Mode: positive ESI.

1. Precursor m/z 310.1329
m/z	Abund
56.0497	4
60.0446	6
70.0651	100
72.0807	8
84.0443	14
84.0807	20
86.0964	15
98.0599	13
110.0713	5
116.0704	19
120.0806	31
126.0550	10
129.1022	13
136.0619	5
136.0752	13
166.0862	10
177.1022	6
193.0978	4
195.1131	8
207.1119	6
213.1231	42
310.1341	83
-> By mass alone: 120.0806 C8H10N+, 84.0807 C5H10N+, 70.0651 C4H8N+. Possible markers: 120.0806 (phenylalanine immonium), 84.0807 (lysine or pipecolate immonium), 70.0651 (proline immonium). Formula: undetermined. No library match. tR 0.8 min.

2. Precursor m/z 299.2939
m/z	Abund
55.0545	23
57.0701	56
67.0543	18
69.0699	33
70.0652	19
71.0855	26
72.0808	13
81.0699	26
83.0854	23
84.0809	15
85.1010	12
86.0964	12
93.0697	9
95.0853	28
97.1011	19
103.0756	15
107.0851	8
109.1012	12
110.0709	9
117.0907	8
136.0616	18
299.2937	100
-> By mass alone: 95.0853 C7H11+, 69.0699 C5H9+, 57.0701 C4H9+. Formula: undetermined. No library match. tR 1.2 min.

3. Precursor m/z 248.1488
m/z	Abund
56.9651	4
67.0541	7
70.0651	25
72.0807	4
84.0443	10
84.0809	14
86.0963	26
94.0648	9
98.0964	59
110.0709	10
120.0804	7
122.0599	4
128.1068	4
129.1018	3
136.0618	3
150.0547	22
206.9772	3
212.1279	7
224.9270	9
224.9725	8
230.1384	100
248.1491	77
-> Mass differences fit H2O to 230.1384, C6H10O5 to 86.0963. Tentatively OCC1OC(O)(CN2CCCCC2)C(O)C1O or a related isomer (C11H21NO5, [M+H]+). tR 1.3 min.
Structure candidates for C11H21NO5 [M+H]+, most likely first: OCC1OC(O)(CN2CCCCC2)C(O)C1O, p=36% | 2-(piperidin-1-ylmethyl)oxane-2,3,4,5-tetrol, OC1COC(O)(CN2CCCCC2)C(O)C1O, p=8% | OCC1(O)OC(CN2CCCCC2)C(O)C1O, p=4% | OCC1OC(O)C(N2CCCCC2)C(O)C1O (in silico), p=3% | none of these, p=49%

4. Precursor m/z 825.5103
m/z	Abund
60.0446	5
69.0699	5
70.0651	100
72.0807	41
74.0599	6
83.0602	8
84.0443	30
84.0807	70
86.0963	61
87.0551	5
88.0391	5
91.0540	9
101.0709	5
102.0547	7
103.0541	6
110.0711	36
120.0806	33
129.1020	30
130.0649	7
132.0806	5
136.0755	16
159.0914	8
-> By mass alone: 86.0963 C5H12N+, 84.0807 C5H10N+, 70.0651 C4H8N+. Possible markers: 86.0963 (leucine or isoleucine immonium), 84.0807 (lysine or pipecolate immonium), 70.0651 (proline immonium). Formula: undetermined. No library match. tR 2.5 min.

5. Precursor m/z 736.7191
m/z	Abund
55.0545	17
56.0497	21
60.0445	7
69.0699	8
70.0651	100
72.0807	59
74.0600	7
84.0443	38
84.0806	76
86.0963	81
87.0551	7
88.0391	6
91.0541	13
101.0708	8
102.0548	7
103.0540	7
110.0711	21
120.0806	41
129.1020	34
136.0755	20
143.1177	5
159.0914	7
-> By mass alone: 86.0963 C5H12N+, 84.0806 C5H10N+, 70.0651 C4H8N+. Possible markers: 86.0963 (leucine or isoleucine immonium), 84.0806 (lysine or pipecolate immonium), 70.0651 (proline immonium). Candidate ion formulas, none certain: C47H94NO4+ (score 0.11, explains 81%). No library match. tR 2.5 min.

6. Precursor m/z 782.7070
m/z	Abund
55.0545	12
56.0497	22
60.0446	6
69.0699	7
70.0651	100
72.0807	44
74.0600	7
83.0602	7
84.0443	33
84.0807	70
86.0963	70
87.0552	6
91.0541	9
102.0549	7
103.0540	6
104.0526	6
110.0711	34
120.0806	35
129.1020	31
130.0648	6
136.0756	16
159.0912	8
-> By mass alone: 86.0963 C5H12N+, 84.0807 C5H10N+, 70.0651 C4H8N+. Possible markers: 86.0963 (leucine or isoleucine immonium), 84.0807 (lysine or pipecolate immonium), 70.0651 (proline immonium). Formula: undetermined. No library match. tR 2.5 min.

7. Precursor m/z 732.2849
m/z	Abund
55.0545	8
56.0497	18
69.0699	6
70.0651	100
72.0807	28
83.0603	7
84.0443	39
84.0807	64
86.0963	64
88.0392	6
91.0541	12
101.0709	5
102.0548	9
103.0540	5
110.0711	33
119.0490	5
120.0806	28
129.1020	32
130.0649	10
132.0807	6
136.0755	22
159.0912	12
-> By mass alone: 86.0963 C5H12N+, 84.0807 C5H10N+, 70.0651 C4H8N+. Possible markers: 86.0963 (leucine or isoleucine immonium), 84.0807 (lysine or pipecolate immonium), 70.0651 (proline immonium). Formula: undetermined. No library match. tR 2.5 min.

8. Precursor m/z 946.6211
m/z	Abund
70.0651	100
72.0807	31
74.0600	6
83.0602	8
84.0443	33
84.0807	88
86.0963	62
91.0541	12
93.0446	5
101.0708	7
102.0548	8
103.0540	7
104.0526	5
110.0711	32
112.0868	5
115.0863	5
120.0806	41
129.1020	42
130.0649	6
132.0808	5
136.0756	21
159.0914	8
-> By mass alone: 86.0963 C5H12N+, 84.0807 C5H10N+, 70.0651 C4H8N+. Possible markers: 86.0963 (leucine or isoleucine immonium), 84.0807 (lysine or pipecolate immonium), 70.0651 (proline immonium). Formula: undetermined. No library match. tR 2.5 min.

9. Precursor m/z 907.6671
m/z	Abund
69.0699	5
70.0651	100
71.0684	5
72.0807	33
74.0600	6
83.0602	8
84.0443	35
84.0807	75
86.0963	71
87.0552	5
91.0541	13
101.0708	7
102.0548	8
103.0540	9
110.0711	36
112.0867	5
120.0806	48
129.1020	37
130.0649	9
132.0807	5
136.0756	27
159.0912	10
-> By mass alone: 86.0963 C5H12N+, 84.0807 C5H10N+, 70.0651 C4H8N+. Possible markers: 86.0963 (leucine or isoleucine immonium), 84.0807 (lysine or pipecolate immonium), 70.0651 (proline immonium). Formula: undetermined. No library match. tR 2.6 min.

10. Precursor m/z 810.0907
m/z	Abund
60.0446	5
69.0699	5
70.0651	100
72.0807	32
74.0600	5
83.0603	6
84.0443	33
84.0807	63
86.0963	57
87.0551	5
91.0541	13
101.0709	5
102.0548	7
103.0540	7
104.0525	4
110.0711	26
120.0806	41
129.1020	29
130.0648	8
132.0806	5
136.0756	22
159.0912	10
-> By mass alone: 86.0963 C5H12N+, 84.0807 C5H10N+, 70.0651 C4H8N+. Possible markers: 86.0963 (leucine or isoleucine immonium), 84.0807 (lysine or pipecolate immonium), 70.0651 (proline immonium). Formula: undetermined. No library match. tR 2.6 min.

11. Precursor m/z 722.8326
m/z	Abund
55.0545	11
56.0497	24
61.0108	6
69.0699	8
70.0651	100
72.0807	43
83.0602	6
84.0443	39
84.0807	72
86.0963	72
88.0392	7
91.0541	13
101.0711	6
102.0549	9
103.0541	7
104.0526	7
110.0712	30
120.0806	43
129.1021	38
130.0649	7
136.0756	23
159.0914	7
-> By mass alone: 86.0963 C5H12N+, 84.0807 C5H10N+, 70.0651 C4H8N+. Possible markers: 86.0963 (leucine or isoleucine immonium), 84.0807 (lysine or pipecolate immonium), 70.0651 (proline immonium). Formula: undetermined. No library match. tR 2.6 min.

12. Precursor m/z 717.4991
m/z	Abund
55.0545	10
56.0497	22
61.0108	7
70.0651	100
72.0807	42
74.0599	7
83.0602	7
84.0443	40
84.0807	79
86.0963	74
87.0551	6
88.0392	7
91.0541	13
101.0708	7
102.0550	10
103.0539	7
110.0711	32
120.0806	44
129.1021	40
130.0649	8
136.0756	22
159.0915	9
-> By mass alone: 86.0963 C5H12N+, 84.0807 C5H10N+, 70.0651 C4H8N+. Possible markers: 86.0963 (leucine or isoleucine immonium), 84.0807 (lysine or pipecolate immonium), 70.0651 (proline immonium). Candidate ion formulas, none certain: C36H69N4O10+ (score 0.16, explains 97%). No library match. tR 2.6 min.

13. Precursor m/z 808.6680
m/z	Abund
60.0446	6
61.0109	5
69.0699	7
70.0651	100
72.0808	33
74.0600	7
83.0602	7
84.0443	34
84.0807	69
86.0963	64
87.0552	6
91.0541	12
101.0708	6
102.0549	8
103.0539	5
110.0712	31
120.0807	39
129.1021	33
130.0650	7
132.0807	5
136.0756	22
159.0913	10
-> By mass alone: 86.0963 C5H12N+, 84.0807 C5H10N+, 70.0651 C4H8N+. Possible markers: 86.0963 (leucine or isoleucine immonium), 84.0807 (lysine or pipecolate immonium), 70.0651 (proline immonium). Formula: undetermined. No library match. tR 2.7 min.

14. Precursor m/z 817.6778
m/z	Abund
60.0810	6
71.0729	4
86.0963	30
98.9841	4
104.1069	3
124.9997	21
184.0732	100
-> By mass alone: 86.0963 C5H12N+, 60.0810 C3H10N+. Formula: undetermined. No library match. tR 3.6 min.

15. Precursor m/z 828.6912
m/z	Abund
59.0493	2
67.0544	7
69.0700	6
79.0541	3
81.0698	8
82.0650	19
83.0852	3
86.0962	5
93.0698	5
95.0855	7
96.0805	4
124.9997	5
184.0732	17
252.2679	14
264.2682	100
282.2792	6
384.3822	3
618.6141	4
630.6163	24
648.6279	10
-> Likely formula C48H93NO9 ([M+H]+, ion C48H94NO9+). tR 4.5 min.

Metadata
Organism: Mus musculus
Instrument: Q Exactive
Material: stomach tissue
Health: Chagas disease (infected)
Method: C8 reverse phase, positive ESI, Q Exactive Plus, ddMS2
Time: 12 days
Stomach position: left
Dataset: Mice GIMap Stomach Positive
Repository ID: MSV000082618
